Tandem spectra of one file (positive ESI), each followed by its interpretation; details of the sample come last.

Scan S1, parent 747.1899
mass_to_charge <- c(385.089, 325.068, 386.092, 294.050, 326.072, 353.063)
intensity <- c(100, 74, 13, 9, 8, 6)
Unassigned. RT 3.9 min.

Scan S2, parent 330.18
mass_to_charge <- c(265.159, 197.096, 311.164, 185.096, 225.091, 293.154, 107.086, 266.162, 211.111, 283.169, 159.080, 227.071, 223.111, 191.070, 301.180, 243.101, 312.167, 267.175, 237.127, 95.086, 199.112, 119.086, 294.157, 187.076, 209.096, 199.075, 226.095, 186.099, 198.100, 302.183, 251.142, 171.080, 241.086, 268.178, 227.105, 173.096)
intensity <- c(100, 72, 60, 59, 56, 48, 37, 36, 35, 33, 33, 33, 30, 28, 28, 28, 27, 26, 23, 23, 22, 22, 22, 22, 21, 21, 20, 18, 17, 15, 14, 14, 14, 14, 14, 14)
Low-mass fragments fit 119.086 C9H11+, 107.086 C8H11+, 95.086 C7H11+. RT 3.4 min.

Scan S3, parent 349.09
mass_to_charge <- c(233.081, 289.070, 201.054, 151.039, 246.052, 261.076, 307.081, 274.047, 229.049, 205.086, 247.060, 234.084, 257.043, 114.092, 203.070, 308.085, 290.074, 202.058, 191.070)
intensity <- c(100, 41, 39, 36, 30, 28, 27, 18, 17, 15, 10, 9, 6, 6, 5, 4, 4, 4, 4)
Low-mass fragments fit 114.092 C6H12NO+. RT 3.4 min.

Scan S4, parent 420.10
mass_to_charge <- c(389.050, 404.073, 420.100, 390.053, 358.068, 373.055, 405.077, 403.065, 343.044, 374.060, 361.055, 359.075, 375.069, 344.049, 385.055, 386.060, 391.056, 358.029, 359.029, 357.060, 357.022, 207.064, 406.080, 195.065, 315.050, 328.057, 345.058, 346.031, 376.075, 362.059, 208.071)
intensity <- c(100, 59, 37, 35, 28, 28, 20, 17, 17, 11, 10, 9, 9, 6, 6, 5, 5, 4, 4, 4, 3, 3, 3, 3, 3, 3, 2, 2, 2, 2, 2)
Ion formula C20H19O10+; adduct and structure open. What was isolated is the M+1 isotope of that ion. Estimated probability 0.93. RT 3.6 min.

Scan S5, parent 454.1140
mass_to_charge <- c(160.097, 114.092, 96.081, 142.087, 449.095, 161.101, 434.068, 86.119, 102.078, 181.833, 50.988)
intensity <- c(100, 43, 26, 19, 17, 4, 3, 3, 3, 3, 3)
Low-mass fragments fit 160.097 C7H14NO3+, 142.087 C7H12NO2+, 114.092 C6H12NO+, 96.081 C6H10N+. RT 3.7 min.

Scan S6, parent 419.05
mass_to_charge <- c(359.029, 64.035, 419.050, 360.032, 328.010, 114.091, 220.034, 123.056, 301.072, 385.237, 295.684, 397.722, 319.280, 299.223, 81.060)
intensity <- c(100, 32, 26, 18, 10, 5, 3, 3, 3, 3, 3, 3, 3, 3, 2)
Low-mass fragments fit 114.091 C6H12NO+. RT 3.8 min.

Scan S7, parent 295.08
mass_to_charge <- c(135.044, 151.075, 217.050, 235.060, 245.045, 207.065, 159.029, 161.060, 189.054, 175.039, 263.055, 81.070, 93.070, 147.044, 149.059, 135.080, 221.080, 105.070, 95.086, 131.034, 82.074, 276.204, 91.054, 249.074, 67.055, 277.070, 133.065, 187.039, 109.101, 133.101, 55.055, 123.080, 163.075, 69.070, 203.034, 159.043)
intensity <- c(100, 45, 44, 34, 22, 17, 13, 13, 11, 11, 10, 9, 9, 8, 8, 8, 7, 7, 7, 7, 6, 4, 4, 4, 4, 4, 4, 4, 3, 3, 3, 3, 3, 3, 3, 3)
Low-mass fragments fit 135.080 C9H11O+, 105.070 C8H9+, 95.086 C7H11+, 93.070 C7H9+, 81.070 C6H9+. RT 3.4 min.

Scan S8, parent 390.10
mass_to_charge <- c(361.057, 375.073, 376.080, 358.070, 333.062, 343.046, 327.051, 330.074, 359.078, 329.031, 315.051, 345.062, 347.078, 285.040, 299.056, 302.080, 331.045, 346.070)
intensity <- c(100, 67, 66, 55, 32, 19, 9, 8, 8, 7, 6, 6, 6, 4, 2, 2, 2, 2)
Likely iron adduct ion: FeC18H24NO5+. Estimated probability 0.79. RT 3.7 min.

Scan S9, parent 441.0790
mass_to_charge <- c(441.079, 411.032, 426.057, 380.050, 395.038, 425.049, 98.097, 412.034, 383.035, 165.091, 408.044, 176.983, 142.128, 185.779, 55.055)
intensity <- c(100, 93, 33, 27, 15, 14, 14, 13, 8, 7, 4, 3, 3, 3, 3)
Low-mass fragments fit 98.097 C6H12N+. RT 3.6 min.

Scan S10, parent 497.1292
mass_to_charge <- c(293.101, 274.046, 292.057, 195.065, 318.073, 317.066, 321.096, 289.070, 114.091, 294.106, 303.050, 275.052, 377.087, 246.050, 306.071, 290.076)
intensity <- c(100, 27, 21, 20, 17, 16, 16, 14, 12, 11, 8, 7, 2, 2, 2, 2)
Low-mass fragments fit 114.091 C6H12NO+. RT 3.4 min.

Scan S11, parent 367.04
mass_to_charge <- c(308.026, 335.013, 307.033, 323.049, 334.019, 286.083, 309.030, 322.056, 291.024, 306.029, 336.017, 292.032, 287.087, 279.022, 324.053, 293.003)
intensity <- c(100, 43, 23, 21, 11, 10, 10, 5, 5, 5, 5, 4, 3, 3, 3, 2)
Not annotated. RT 3.9 min.

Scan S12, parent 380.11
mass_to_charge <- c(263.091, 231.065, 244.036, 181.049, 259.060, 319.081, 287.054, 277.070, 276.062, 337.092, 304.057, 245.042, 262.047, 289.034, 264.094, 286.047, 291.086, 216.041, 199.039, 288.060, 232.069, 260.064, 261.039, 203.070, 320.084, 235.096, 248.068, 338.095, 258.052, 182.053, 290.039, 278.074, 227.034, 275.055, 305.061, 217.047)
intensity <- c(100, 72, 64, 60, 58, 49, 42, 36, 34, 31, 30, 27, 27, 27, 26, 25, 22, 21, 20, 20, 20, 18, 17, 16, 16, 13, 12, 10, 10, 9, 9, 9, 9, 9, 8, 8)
No confident match or formula. RT 3.6 min.

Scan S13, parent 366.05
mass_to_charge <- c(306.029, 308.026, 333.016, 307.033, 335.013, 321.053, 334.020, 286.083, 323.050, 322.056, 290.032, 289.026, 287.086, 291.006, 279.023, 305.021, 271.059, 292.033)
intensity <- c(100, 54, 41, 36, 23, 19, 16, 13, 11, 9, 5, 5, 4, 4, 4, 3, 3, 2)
No annotation. RT 3.9 min.

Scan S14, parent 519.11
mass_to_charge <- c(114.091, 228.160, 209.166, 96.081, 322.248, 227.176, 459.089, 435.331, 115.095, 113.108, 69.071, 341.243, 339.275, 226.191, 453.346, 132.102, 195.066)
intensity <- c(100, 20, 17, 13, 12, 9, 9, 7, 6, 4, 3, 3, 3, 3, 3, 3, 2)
Low-mass fragments fit 114.091 C6H12NO+, 96.081 C6H10N+. RT 3.4 min.

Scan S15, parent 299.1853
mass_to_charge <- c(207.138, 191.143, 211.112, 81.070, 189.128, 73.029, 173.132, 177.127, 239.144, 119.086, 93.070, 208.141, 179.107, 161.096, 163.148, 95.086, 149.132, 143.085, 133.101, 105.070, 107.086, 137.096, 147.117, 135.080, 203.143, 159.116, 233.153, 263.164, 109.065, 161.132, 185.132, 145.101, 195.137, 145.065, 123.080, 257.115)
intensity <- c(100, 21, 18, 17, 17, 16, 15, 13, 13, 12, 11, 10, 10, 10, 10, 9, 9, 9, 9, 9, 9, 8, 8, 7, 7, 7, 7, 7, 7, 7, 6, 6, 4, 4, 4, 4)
Low-mass fragments fit 163.148 C12H19+, 161.132 C12H17+, 149.132 C11H17+, 147.117 C11H15+, 137.096 C9H13O+, 135.080 C9H11O+, 119.086 C9H11+, 109.065 C7H9O+, 107.086 C8H11+, 105.070 C8H9+, 95.086 C7H11+, 93.070 C7H9+, 81.070 C6H9+, 73.029 C3H5O2+. RT 3.8 min.

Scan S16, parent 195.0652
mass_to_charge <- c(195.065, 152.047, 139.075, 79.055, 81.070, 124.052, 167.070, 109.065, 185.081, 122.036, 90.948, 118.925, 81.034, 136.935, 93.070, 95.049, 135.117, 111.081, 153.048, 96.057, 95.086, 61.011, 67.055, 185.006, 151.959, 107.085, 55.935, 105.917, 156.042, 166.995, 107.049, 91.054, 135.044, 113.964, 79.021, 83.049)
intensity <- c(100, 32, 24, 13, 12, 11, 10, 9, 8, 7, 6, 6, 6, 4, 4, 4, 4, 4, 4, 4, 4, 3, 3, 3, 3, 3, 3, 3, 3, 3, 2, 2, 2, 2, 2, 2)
Low-mass fragments fit 109.065 C7H9O+, 107.085 C8H11+, 107.049 C7H7O+, 95.049 C6H7O+, 93.070 C7H9+, 91.054 C7H7+, 83.049 C5H7O+, 81.070 C6H9+, 81.034 C5H5O+, 79.055 C6H7+, 67.055 C5H7+. RT 3.7 min.

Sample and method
Species: Euphorbiaceae
Acquired on: Q-Exactive Plus
Preparation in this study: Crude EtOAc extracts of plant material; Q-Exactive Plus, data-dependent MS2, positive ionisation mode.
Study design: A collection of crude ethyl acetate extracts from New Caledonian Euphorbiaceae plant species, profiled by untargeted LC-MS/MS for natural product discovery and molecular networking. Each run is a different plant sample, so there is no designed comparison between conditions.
Extract: ethyl acetate
Material: plant crude extract
Setting: New Caledonia
Method: Q-Exactive Plus, ddMS2, positive mode
Data set: New Caledonian Euphorbiaceae part1
